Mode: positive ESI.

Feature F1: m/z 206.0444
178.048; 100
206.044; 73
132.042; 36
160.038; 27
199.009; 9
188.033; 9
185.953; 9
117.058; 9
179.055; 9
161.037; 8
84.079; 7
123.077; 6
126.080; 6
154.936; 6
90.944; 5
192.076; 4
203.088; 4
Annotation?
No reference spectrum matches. Formula: undetermined. Losses from the precursor: CO to 178.048, CH2O2 to 160.038. Elutes at 1.8 min.

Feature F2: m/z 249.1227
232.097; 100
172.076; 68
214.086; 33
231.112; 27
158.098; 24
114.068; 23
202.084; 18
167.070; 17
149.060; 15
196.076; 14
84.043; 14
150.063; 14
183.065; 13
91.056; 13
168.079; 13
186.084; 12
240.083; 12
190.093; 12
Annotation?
Ion formula probably C13H17N2O3+. A better scan would help confirm this. Elutes at 2.0 min.

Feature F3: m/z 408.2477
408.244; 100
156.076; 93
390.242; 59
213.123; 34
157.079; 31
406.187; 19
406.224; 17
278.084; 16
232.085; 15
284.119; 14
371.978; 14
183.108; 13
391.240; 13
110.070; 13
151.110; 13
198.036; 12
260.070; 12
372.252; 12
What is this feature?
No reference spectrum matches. Formula: undetermined. Small ions: 156.076 C6H10N3O2+. Elutes at 2.0 min.

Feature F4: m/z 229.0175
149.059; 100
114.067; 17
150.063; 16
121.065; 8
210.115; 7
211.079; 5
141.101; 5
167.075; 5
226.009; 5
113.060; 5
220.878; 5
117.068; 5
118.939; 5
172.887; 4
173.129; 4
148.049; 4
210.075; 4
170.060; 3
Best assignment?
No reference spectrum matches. Formula: undetermined. Losses from the precursor: SO3 to 149.059. Small ions: 121.065 C8H9O+. Elutes at 2.1 min.

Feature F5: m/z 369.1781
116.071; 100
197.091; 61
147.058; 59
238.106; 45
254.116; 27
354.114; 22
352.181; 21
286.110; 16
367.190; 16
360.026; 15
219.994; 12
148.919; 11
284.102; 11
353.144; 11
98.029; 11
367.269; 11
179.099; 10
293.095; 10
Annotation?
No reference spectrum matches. Formula: undetermined. Small ions: 116.071 C5H10NO2+. Elutes at 2.1 min.

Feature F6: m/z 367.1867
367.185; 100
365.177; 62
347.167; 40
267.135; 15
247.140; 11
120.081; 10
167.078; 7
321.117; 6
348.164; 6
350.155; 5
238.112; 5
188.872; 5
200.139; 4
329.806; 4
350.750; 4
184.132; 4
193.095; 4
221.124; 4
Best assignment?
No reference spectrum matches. Formula: undetermined. Small ions: 120.081 C8H10N+. Commonly read as 120.081 (phenylalanine immonium), though other structures fit. Elutes at 2.3 min.

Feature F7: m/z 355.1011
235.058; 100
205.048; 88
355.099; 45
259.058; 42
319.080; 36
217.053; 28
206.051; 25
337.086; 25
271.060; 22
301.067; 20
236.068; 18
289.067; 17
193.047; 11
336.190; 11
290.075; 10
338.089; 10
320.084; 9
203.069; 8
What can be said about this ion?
[M+H]+ of C16H18O9; best candidate, uncertain: Biflorin, Cc1cc(=O)c2c(O)c(C3OC(CO)C(O)C(O)C3O)c(O)cc2o1. Estimated probability 0.57. Elutes at 2.3 min.
Chance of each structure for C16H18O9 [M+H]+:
  Biflorin, Cc1cc(=O)c2c(O)c(C3OC(CO)C(O)C(O)C3O)c(O)cc2o1: 0.57
  Isobiflorin, Cc1cc(=O)c2c(O)cc(O)c(C3OC(CO)C(O)C(O)C3O)c2o1: 0.05
  none of these: 0.38
Peak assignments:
  355.099 = precursor
  319.080 = C16H15O7+
  289.067 = C15H13O6+
  271.060 = C15H11O5+
  259.058 = C14H11O5+
  235.058 = C12H11O5+
  205.048 = C11H9O4+
  203.069 = C12H11O3+

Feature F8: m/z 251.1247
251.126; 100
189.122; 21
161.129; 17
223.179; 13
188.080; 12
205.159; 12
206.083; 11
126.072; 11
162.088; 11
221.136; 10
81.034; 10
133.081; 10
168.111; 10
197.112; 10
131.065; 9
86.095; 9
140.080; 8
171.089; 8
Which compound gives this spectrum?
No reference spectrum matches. Formula: undetermined. Small ions: 140.080 C6H10N3O+, 81.034 C5H5O+. Elutes at 2.5 min.

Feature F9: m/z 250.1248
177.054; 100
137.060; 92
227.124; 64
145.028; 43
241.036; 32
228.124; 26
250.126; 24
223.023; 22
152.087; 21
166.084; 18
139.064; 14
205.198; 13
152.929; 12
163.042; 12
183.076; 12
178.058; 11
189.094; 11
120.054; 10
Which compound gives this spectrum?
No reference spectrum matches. Formula: undetermined. Elutes at 2.7 min.

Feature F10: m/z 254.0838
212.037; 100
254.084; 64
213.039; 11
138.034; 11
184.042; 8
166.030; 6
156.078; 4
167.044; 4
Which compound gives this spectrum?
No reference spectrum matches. Tentative formulas, best first: C12H16NO3S+ 0.71. If right, neutral C12H15NO3S, [M+H]+. Under C12H16NO3S+: main product ions: 212.037 C9H10NO3S+, 184.042 C8H10NO2S+. Losses from the precursor: C3H6 to 212.037. Elutes at 3.3 min.

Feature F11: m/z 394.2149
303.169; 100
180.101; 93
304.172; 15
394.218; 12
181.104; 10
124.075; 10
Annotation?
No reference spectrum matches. Tentative formulas, best first: C20H32N3O3S+ 0.19. Elutes at 3.4 min.

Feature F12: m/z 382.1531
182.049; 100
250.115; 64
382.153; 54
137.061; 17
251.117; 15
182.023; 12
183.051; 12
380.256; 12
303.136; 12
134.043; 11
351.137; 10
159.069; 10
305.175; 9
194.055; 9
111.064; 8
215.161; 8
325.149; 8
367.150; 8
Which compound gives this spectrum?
Ion C16H24N5O4S+, likely [M+H]+ of C16H23N5O4S; structure open. Estimated probability 0.75. Elutes at 4.1 min.
Chance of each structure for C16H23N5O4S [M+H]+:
  CSc1nc(NCC=C(C)C)c2ncn(C3OC(CO)C(O)C3O)c2n1: 0.48
  C=C(C)CCNc1nc(SC)nc2c1ncn2C1OC(CO)C(O)C1O: 0.05
  none of these: 0.47
Peak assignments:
  382.153 = precursor
  194.055 = C8H8N3O3+
  182.049 = C6H8N5S+
  159.069 = C5H11N4S+
  134.043 = C4H8NO4+

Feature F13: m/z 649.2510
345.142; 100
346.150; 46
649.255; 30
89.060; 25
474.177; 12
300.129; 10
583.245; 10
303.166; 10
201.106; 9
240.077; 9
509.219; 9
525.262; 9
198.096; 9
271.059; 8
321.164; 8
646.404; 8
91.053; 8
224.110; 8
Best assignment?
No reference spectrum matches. Formula: undetermined. Small ions: 91.053 C7H7+, 89.060 C4H9O2+. Commonly read as 89.060 (polyethylene glycol unit), though other structures fit. Elutes at 4.1 min.

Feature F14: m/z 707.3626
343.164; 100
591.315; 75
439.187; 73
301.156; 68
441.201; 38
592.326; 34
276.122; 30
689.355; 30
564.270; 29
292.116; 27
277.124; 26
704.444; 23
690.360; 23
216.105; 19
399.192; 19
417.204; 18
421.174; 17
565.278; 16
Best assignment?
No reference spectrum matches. Tentative formulas, best first: C41H50F3N2O5+ 0.88; C38H51N4O9+ 0.11. If right, neutral C41H49F3N2O5, [M+H]+. Under C41H50F3N2O5+: assigned ions: 689.355 C41H48F3N2O4+, 564.270 C34H37F3NO3+. Elutes at 4.2 min.

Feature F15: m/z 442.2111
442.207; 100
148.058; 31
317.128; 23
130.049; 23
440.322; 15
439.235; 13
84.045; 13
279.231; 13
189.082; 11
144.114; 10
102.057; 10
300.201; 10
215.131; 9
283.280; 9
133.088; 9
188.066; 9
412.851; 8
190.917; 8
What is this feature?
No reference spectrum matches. Formula: undetermined. Small ions: 130.049 C5H8NO3+, 84.045 C4H6NO+. Commonly read as 84.045 (glutamate or glutamine fragment), though other structures fit. Elutes at 4.5 min.

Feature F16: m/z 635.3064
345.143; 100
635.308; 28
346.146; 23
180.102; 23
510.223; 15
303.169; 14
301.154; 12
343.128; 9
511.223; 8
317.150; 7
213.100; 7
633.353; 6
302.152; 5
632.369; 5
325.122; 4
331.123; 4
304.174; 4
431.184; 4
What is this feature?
Ion C34H43N4O8+, likely [M+H]+ of C34H42N4O8; structure open. Estimated probability 0.82. Elutes at 4.5 min.
Peak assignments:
  635.308 = precursor
  511.223 = C31H31N2O5+
  345.143 = C18H21N2O5+
  343.128 = C18H19N2O5+
  325.122 = C23H17O2+
  303.169 = C17H23N2O3+
  301.154 = C17H21N2O3+
  213.100 = C13H13N2O+
  180.102 = C10H14NO2+

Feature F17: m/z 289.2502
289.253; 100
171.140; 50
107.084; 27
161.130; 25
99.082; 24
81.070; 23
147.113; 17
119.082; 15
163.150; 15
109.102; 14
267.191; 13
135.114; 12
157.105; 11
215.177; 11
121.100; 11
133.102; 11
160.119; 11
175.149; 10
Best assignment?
The ion is C20H33O+. A better scan would help confirm this. Elutes at 4.9 min.

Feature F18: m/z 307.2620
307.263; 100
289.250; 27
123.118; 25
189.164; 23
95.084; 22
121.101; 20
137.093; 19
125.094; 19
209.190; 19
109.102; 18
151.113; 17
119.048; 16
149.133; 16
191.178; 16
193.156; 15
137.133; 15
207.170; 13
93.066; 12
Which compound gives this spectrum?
The ion is C20H35O2+. Elutes at 6.1 min.

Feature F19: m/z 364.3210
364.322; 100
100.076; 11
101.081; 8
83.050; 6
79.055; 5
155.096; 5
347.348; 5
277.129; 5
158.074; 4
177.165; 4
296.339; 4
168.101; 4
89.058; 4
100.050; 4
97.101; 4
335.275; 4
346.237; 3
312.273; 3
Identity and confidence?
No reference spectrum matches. Formula: undetermined. Small ions: 101.081 C3H9N4+, 100.076 C5H10NO+, 100.050 C3H6N3O+, 97.101 C7H13+, 89.058 C4H9O2+, 83.050 C5H7O+. Commonly read as 89.058 (polyethylene glycol unit), though other structures fit. Elutes at 7.9 min.

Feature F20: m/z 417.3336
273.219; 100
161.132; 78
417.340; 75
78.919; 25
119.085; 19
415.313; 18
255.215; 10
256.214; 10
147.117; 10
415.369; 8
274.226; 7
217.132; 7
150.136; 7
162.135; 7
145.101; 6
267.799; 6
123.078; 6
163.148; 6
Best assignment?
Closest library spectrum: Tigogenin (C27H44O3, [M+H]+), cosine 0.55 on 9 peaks; too weak to name it. Formula: undetermined. Small ions: 163.148 C12H19+, 161.132 C12H17+, 147.117 C11H15+, 145.101 C11H13+, 119.085 C9H11+. Elutes at 7.9 min.

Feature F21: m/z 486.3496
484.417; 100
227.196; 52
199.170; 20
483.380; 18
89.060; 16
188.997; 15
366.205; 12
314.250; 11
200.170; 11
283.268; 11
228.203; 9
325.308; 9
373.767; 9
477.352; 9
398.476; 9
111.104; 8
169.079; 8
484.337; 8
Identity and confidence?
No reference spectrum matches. Formula: undetermined. Losses from the precursor: C8H13NO5 to 283.268. Small ions: 89.060 C4H9O2+. Commonly read as 89.060 (polyethylene glycol unit), though other structures fit. Elutes at 8.3 min.

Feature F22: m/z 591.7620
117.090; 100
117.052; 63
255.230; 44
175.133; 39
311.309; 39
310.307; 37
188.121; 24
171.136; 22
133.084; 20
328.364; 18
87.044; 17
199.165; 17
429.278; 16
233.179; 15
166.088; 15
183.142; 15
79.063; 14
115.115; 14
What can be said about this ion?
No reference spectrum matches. Formula: undetermined. Small ions: 87.044 C4H7O2+. Elutes at 8.7 min.

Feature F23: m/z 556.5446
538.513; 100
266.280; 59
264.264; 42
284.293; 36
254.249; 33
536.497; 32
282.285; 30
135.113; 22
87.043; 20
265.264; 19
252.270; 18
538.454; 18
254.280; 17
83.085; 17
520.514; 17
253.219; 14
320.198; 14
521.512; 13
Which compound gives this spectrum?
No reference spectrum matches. Formula: undetermined. Small ions: 87.043 C4H7O2+, 83.085 C6H11+. Elutes at 9.5 min.

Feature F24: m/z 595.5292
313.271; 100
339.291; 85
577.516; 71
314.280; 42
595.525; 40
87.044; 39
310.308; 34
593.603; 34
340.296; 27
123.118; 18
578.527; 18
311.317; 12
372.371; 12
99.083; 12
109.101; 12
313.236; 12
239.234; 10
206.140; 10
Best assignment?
Ion formula probably C37H71O5+. Elutes at 9.5 min.
Peak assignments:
  595.525 = precursor
  577.516 = C37H69O4+
  372.371 = C27H48+•
  313.271 = C19H37O3+
  313.236 = C18H33O4+
  109.101 = C8H13+
  87.044 = C4H7O2+

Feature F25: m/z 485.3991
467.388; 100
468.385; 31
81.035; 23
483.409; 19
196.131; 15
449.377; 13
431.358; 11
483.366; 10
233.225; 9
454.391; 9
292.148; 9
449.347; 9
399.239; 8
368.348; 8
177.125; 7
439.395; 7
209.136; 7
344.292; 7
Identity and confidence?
Ion formula probably C32H53O3+. Estimated probability 0.60. Elutes at 9.7 min.
Peak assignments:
  467.388 = C32H51O2+
  449.377 = C32H49O+
  233.225 = C17H29+

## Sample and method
Organism or sample type: Homo sapiens
Mass spectrometer: maXis
Study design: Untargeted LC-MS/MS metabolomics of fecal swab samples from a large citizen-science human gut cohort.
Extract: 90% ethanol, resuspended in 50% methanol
Clinical group: unhealthy (not otherwise specified)
Material: feces
Dataset: AmericanGut3K dataset
Keywords: Fecal
